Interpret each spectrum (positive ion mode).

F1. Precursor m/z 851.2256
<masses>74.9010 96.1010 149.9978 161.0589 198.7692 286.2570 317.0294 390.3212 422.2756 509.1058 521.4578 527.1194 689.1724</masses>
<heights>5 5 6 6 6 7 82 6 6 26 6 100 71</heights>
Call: Losses from the precursor: C6H10O5 to 689.1724, C12H20O10 to 527.1194. Retention 288 s.

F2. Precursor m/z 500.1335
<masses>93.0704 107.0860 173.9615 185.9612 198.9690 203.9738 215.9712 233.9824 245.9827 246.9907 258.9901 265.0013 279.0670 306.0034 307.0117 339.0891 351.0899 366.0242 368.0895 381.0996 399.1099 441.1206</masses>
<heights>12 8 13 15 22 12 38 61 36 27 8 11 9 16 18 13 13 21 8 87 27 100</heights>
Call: Ranked ion formulas (unconfirmed): C20H26N3O10S+ (score 0.24, explains 96%). Low-mass fragments fit 107.0860 C8H11+, 93.0704 C7H9+. Retention 314 s.

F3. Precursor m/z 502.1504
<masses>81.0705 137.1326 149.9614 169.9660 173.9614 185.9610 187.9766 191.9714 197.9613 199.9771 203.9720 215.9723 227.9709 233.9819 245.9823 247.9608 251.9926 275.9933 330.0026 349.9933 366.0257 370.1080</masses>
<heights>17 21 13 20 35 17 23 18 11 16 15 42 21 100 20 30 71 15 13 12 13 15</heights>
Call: Losses from the precursor: C5H8O4 to 370.1080. Low-mass fragments fit 137.1326 C10H17+, 81.0705 C6H9+. Retention 317 s.

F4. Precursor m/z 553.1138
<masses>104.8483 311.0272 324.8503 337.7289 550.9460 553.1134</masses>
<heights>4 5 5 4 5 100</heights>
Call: Likely inorganic or metal-containing ion. Retention 436 s.

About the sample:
Species: Juniperus communis
Instrument: Orbitrap Fusion
Setting: botanical garden, adult live plants
Material: stem
Title: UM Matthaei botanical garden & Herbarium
